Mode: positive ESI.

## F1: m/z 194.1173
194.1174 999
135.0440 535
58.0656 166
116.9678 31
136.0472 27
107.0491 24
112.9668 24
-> Tentatively (4-carboxyphenyl)methyl-trimethylazanium, C[N+](C)(C)Cc1ccc(C(=O)O)cc1 (C11H16NO2, [M]+). (p = 0.58). Retention 445 s.
Chance of each structure for C11H16NO2 [M]+: (4-carboxyphenyl)methyl-trimethylazanium, C[N+](C)(C)Cc1ccc(C(=O)O)cc1, p=58%; (3-carboxyphenyl)methyl-trimethylazanium, C[N+](C)(C)Cc1cccc(C(=O)O)c1, p=6%; not listed, p=36%
Peaks: m/z 58.0656 C3H8N+; m/z 107.0491 C7H7O+ (loss of C4H9NO); m/z 135.0440 C8H7O2+ (loss of C3H9N); m/z 194.1174 C11H16NO2+ (precursor)

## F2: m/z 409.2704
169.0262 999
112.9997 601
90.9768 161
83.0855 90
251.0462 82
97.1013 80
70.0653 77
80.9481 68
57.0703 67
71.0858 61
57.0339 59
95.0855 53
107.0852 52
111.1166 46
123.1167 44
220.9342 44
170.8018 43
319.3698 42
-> Ion C20H42O6P+, likely [M+H]+ of C20H41O6P; structure open. This scan alone may not settle the call. (p = 0.84). Retention 445 s.
Chance of each structure for C20H41O6P [M+H]+: CCCCCCCCCCCCCCCC1OCC(COP(=O)(O)OC)O1 (in silico), p=15%; not listed, p=85%
Peaks: m/z 57.0339 C3H5O+; m/z 57.0703 C4H9+; m/z 71.0858 C5H11+; m/z 83.0855 C6H11+; m/z 95.0855 C7H11+; m/z 97.1013 C7H13+; m/z 107.0852 C8H11+; m/z 111.1166 C8H15+; m/z 112.9997 CH6O4P+; m/z 123.1167 C9H15+; m/z 169.0262 C4H10O5P+

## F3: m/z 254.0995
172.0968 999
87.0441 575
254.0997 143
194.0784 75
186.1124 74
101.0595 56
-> Tentatively 2-[acetyl(2-acetyloxyethyl)amino]ethyl acetate, CC(=O)OCCN(CCOC(C)=O)C(C)=O (C10H17NO5, [M+Na]+). Class: Carboxylic acids and derivatives. (p = 0.65). Retention 446 s.
Chance of each structure for C10H17NO5 [M+Na]+: 2-[acetyl(2-acetyloxyethyl)amino]ethyl acetate, CC(=O)OCCN(CCOC(C)=O)C(C)=O, p=65%; not listed, p=35%
Peaks: m/z 87.0441 C4H7O2+; m/z 101.0595 C5H9O2+; m/z 172.0968 C8H14NO3+ (loss of C2H3NaO2); m/z 186.1124 C9H16NO3+ (loss of CHNaO2); m/z 194.0784 C8H13NNaO3+ (loss of C2H4O2); m/z 254.0997 C10H17NNaO5+ (precursor)

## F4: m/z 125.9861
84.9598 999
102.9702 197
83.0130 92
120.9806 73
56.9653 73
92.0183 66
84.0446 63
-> Reads as calcium adduct ion (CaC3H4NO2+). (p = 0.65). Retention 446 s.

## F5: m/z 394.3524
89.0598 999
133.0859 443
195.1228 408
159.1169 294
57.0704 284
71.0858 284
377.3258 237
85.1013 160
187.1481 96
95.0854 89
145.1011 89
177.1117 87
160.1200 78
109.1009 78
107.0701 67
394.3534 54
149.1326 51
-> [M+NH4]+ of C21H44O5; a weak lead is 2-[2-[2-(2-tridecoxyethoxy)ethoxy]ethoxy]ethanol, CCCCCCCCCCCCCOCCOCCOCCOCCO or something close to it. Class: Organooxygen compounds. This scan alone may not settle the call. (p = 0.58). Retention 447 s.
Chance of each structure for C21H44O5 [M+NH4]+: 2-[2-[2-(2-tridecoxyethoxy)ethoxy]ethoxy]ethanol, CCCCCCCCCCCCCOCCOCCOCCOCCO, p=58%; not listed, p=42%
Peaks: m/z 57.0704 C4H9+; m/z 71.0858 C5H11+; m/z 85.1013 C6H13+; m/z 95.0854 C7H11+; m/z 107.0701 C4H11O3+; m/z 109.1009 C8H13+; m/z 145.1011 C11H13+; m/z 149.1326 C11H17+; m/z 159.1169 C12H15+; m/z 187.1481 C14H19+; m/z 195.1228 C8H19O5+; m/z 377.3258 C21H45O5+ (loss of NH3); m/z 394.3534 C21H48NO5+ (precursor)

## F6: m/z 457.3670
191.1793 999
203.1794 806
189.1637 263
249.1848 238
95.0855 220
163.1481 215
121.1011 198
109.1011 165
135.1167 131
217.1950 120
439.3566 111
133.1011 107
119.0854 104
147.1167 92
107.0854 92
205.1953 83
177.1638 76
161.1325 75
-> [M+H]+ of C30H48O3; a weak lead is Oleanolic acid, CC1(C)CCC2(C(=O)O)CCC3(C)C(=CCC4C5(C)CCC(O)C(C)(C)C5CCC43C)C2C1 or something close to it. Class: Prenol lipids. (p = 0.69). Retention 447 s.
Chance of each structure for C30H48O3 [M+H]+: Oleanolic acid, CC1(C)CCC2(C(=O)O)CCC3(C)C(=CCC4C5(C)CCC(O)C(C)(C)C5CCC43C)C2C1, p=21%; Ursolic acid, CC1CCC2(C(=O)O)CCC3(C)C(=CCC4C5(C)CCC(O)C(C)(C)C5CCC43C)C2C1C, p=12%; Katonic acid, CC1(C(=O)O)CCC2(C)CCC3(C)C(=CCC4C5(C)CCC(O)C(C)(C)C5CCC43C)C2C1, p=7%; Ursolic acid (Malol), CC1CC(C(=O)O)C2CCC3(C)C(=CCC4C5(C)CCC(O)C(C)(C)C5CCC43C)C2C1C, p=5%; Oleanolic Acid (Caryophyllin), CC1(C)CC(C(=O)O)C2CCC3(C)C(=CCC4C5(C)CCC(O)C(C)(C)C5CCC43C)C2C1, p=5%; not listed, p=50%
Peaks: m/z 95.0855 C7H11+; m/z 107.0854 C8H11+; m/z 109.1011 C8H13+; m/z 119.0854 C9H11+; m/z 121.1011 C9H13+; m/z 133.1011 C10H13+; m/z 135.1167 C10H15+; m/z 147.1167 C11H15+; m/z 161.1325 C12H17+; m/z 163.1481 C12H19+; m/z 177.1638 C13H21+; m/z 189.1637 C14H21+; m/z 191.1793 C14H23+; m/z 203.1794 C15H23+; m/z 205.1953 C15H25+; m/z 217.1950 C16H25+; m/z 249.1848 C16H25O2+; m/z 439.3566 C30H47O2+ (loss of H2O)

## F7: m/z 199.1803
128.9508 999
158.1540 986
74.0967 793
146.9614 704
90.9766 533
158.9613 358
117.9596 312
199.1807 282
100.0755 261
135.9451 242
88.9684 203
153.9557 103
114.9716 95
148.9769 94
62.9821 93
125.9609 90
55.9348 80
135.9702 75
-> Best ion formula, uncertain: C11H23N2O+. Much of the strong signal is not assigned to this ion. Retention 449 s.

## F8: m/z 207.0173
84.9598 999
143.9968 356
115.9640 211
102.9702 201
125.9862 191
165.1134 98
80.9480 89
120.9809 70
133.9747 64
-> Reads as inorganic or metal-containing ion. (p = 0.80). Retention 452 s.

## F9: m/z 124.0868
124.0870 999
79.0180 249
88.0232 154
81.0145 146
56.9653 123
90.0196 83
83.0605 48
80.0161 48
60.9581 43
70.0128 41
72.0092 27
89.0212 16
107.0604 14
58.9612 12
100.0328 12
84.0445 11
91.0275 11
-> Best ion formula, uncertain: C6H10N3+. Retention 454 s.

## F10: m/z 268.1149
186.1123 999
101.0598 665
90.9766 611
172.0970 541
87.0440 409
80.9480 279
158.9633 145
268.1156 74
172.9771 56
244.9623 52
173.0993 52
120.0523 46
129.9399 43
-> Fragments with one fitting formula: 101.0598 C5H9O2+, 87.0440 C4H7O2+. Formula: undetermined. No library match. Retention 455 s.

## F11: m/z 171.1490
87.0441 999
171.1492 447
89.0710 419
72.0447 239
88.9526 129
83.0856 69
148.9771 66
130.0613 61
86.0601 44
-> Ion C9H19N2O+, likely [M+H]+ of C9H18N2O; structure open. Much of the strong signal is not assigned to this ion. Retention 456 s.

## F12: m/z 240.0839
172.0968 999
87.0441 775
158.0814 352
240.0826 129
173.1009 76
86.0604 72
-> Best ion formula, uncertain: C9H15NNaO5+. Another ion of the same compound would help confirm this. (p = 0.87). Retention 457 s.
Peaks: m/z 86.0604 C4H8NO+; m/z 87.0441 C4H7O2+; m/z 158.0814 C7H12NO3+ (loss of C2H3NaO2); m/z 172.0968 C8H14NO3+ (loss of CHNaO2); m/z 240.0826 C9H15NNaO5+ (precursor)

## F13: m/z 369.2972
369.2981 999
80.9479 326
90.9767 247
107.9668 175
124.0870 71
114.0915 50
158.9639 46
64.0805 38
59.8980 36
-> Best ion formula, uncertain: C20H42NaO4+. Another ion of the same compound would help confirm this. Retention 457 s.

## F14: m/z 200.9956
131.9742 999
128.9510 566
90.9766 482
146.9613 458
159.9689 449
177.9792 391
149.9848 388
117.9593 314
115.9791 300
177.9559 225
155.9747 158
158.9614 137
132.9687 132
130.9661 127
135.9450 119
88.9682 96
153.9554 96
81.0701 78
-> Reads as inorganic or metal-containing ion. (p = 0.80). Retention 457 s.

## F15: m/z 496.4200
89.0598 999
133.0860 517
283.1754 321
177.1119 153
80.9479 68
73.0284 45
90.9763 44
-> Ion C26H58NO7+, likely [M+NH4]+ of C26H54O7; structure open. Class: Organooxygen compounds. (p = 0.90). Retention 459 s.
Chance of each structure for C26H54O7 [M+NH4]+: 3,6,9,12,15,18-Hexaoxadotriacontan-1-ol, CCCCCCCCCCCCCCOCCOCCOCCOCCOCCOCCO, p=30%; CCCCCCCCCCCCC(C)OCCOCCOCCOCCOCCOCCO (in silico), p=7%; not listed, p=63%
Peaks: m/z 73.0284 C3H5O2+; m/z 283.1754 C12H27O7+

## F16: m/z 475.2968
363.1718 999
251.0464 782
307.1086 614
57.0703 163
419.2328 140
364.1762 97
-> Ion C28H44O4P+, likely [M+H]+ of C28H43O4P; structure open. Class: Organic phosphoric acids and derivatives. (p = 0.90). Retention 460 s.
Chance of each structure for C28H43O4P [M+H]+: bis(2,4-ditert-butylphenyl) hydrogen phosphate, CC(C)(C)c1ccc(OP(=O)(O)Oc2ccc(C(C)(C)C)cc2C(C)(C)C)c(C(C)(C)C)c1, p=30%; bis(2,6-ditert-butylphenyl) hydrogen phosphate, CC(C)(C)c1cccc(C(C)(C)C)c1OP(=O)(O)Oc1c(C(C)(C)C)cccc1C(C)(C)C, p=7%; CC(C)(C)CC(C)(C)c1ccc(OP(=O)(O)Oc2ccc(C(C)(C)CC(C)(C)C)cc2)cc1, p=4%; bis(3,5-ditert-butylphenyl) hydrogen phosphate, CC(C)(C)c1cc(OP(=O)(O)Oc2cc(C(C)(C)C)cc(C(C)(C)C)c2)cc(C(C)(C)C)c1, p=3%; not listed, p=56%
Peaks: m/z 57.0703 C4H9+; m/z 251.0464 C12H12O4P+; m/z 307.1086 C16H20O4P+; m/z 363.1718 C20H28O4P+; m/z 419.2328 C24H36O4P+ (loss of C4H8)

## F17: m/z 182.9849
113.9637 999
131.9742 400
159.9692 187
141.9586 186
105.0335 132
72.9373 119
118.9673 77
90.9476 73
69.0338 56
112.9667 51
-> Reads as inorganic or metal-containing ion. (p = 0.80). Retention 461 s.

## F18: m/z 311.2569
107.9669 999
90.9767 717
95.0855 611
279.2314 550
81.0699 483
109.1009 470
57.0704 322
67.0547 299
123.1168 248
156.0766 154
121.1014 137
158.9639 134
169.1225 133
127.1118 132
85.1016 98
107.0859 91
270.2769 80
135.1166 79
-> Best ion formula, uncertain: C19H35O3+. This scan alone may not settle the call. (p = 0.87). Retention 461 s.
Peaks: m/z 57.0704 C4H9+; m/z 67.0547 C5H7+; m/z 81.0699 C6H9+; m/z 85.1016 C6H13+; m/z 95.0855 C7H11+; m/z 107.0859 C8H11+; m/z 109.1009 C8H13+; m/z 121.1014 C9H13+; m/z 123.1168 C9H15+; m/z 127.1118 C8H15O+; m/z 135.1166 C10H15+; m/z 169.1225 C10H17O2+; m/z 279.2314 C18H31O2+ (loss of CH4O)

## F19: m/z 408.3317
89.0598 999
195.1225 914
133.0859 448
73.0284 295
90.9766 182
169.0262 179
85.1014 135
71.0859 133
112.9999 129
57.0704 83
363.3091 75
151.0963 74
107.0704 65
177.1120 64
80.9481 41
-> [M+NH4]+ of C21H42O6; a weak lead is 2-[2-[2-(2-dodecoxyethoxy)ethoxy]ethoxy]ethyl formate, CCCCCCCCCCCCOCCOCCOCCOCCOC=O or something close to it. (p = 0.69). Retention 461 s.
Chance of each structure for C21H42O6 [M+NH4]+: 2-[2-[2-(2-dodecoxyethoxy)ethoxy]ethoxy]ethyl formate, CCCCCCCCCCCCOCCOCCOCCOCCOC=O, p=69%; not listed, p=31%
Peaks: m/z 57.0704 C4H9+; m/z 71.0859 C5H11+; m/z 73.0284 C3H5O2+; m/z 85.1014 C6H13+; m/z 107.0704 C4H11O3+; m/z 151.0963 C6H15O4+; m/z 195.1225 C8H19O5+; m/z 363.3091 C20H43O5+ (loss of CH3NO)

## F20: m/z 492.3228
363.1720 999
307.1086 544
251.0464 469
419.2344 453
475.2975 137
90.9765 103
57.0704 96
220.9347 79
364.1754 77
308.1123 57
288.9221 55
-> Tentatively bis(2,4-ditert-butylphenyl) hydrogen phosphate, CC(C)(C)c1ccc(OP(=O)(O)Oc2ccc(C(C)(C)C)cc2C(C)(C)C)c(C(C)(C)C)c1 (C28H43O4P, [M+NH4]+). (p = 0.64). Retention 462 s.
Chance of each structure for C28H43O4P [M+NH4]+: bis(2,4-ditert-butylphenyl) hydrogen phosphate, CC(C)(C)c1ccc(OP(=O)(O)Oc2ccc(C(C)(C)C)cc2C(C)(C)C)c(C(C)(C)C)c1, p=64%; bis(2,6-ditert-butylphenyl) hydrogen phosphate, CC(C)(C)c1cccc(C(C)(C)C)c1OP(=O)(O)Oc1c(C(C)(C)C)cccc1C(C)(C)C, p=4%; bis(3,5-ditert-butylphenyl) hydrogen phosphate, CC(C)(C)c1cc(OP(=O)(O)Oc2cc(C(C)(C)C)cc(C(C)(C)C)c2)cc(C(C)(C)C)c1, p=3%; not listed, p=29%
Peaks: m/z 57.0704 C4H9+; m/z 251.0464 C12H12O4P+; m/z 307.1086 C16H20O4P+; m/z 363.1720 C20H28O4P+; m/z 419.2344 C24H36O4P+ (loss of C4H11N); m/z 475.2975 C28H44O4P+ (loss of NH3)

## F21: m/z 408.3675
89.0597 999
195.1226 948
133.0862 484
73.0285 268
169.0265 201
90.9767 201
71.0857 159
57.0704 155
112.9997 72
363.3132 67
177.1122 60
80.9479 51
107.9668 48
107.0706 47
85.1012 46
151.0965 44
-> [M+NH4]+ of C22H46O5; a weak lead is 2-[2-[2-(2-tetradecoxyethoxy)ethoxy]ethoxy]ethanol, CCCCCCCCCCCCCCOCCOCCOCCOCCO or something close to it. (p = 0.61). Retention 462 s.
Chance of each structure for C22H46O5 [M+NH4]+: 2-[2-[2-(2-tetradecoxyethoxy)ethoxy]ethoxy]ethanol, CCCCCCCCCCCCCCOCCOCCOCCOCCO, p=61%; not listed, p=39%
Peaks: m/z 57.0704 C4H9+; m/z 71.0857 C5H11+; m/z 73.0285 C3H5O2+; m/z 85.1012 C6H13+; m/z 107.0706 C4H11O3+; m/z 151.0965 C6H15O4+; m/z 195.1226 C8H19O5+

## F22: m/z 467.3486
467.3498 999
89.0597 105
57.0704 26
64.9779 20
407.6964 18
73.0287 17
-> Best ion formula, uncertain: C24H52O6P+. (p = 0.53). Retention 463 s.
Chance of each structure for C24H51O6P [M+H]+: ethyl (2-methoxy-3-octadecoxypropyl) hydrogen phosphate, CCCCCCCCCCCCCCCCCCOCC(COP(=O)(O)OCC)OC, p=25%; CCCCCCCCCCCCCCCCCCOCC(COP(=O)(O)CCO)OC, p=6%; 1-(2-icosoxyethoxy)ethyl dihydrogen phosphate, CCCCCCCCCCCCCCCCCCCCOCCOC(C)OP(=O)(O)O, p=4%; not listed, p=65%
Peaks: m/z 57.0704 C4H9+; m/z 73.0287 C3H5O2+; m/z 467.3498 C24H52O6P+ (precursor)

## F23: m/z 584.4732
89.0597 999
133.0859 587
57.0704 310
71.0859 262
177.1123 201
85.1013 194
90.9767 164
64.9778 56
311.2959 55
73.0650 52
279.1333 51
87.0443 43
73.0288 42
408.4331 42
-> [M+NH4]+ of C30H62O9; a weak lead is CCCCCCCCCCCCCCOCCOCCOCCOCCOCCOCCOCCOCCO or something close to it. Class: Organooxygen compounds. (p = 0.59). Retention 463 s.
Chance of each structure for C30H62O9 [M+NH4]+: CCCCCCCCCCCCCCOCCOCCOCCOCCOCCOCCOCCOCCO, p=59%; not listed, p=41%
Peaks: m/z 57.0704 C4H9+; m/z 71.0859 C5H11+; m/z 73.0288 C3H5O2+; m/z 73.0650 C4H9O+; m/z 85.1013 C6H13+; m/z 87.0443 C4H7O2+; m/z 89.0597 C4H9O2+; m/z 133.0859 C6H13O3+; m/z 177.1123 C8H17O4+; m/z 311.2959 C20H39O2+

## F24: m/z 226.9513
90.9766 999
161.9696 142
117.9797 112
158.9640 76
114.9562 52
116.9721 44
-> Reads as inorganic or metal-containing ion. (p = 0.80). Retention 464 s.

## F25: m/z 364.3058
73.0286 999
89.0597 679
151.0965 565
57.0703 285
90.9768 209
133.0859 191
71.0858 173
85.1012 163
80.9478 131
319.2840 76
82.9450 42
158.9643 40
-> [M+NH4]+ of C19H38O5; probably 2-[2-(2-dodecoxyethoxy)ethoxy]ethyl formate, CCCCCCCCCCCCOCCOCCOCCOC=O or a near isomer. Class: Carboxylic acids and derivatives. (p = 0.72). Retention 464 s.
Chance of each structure for C19H38O5 [M+NH4]+: 2-[2-(2-dodecoxyethoxy)ethoxy]ethyl formate, CCCCCCCCCCCCOCCOCCOCCOC=O, p=72%; not listed, p=28%
Peaks: m/z 57.0703 C4H9+; m/z 71.0858 C5H11+; m/z 73.0286 C3H5O2+; m/z 85.1012 C6H13+; m/z 151.0965 C6H15O4+; m/z 319.2840 C18H39O4+ (loss of CH3NO)

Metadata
Organism or sample type: Mus musculus
Mass spectrometer: Q Exactive
Study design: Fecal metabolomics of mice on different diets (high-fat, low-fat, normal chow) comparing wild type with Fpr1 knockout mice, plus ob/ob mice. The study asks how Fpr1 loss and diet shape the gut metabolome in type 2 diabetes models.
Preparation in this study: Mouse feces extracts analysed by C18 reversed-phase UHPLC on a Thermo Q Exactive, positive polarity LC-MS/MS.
Medium: normal chow diet
Genotype: ob/ob leptin-deficient
Material: feces
Data set: SEED - Fpr1
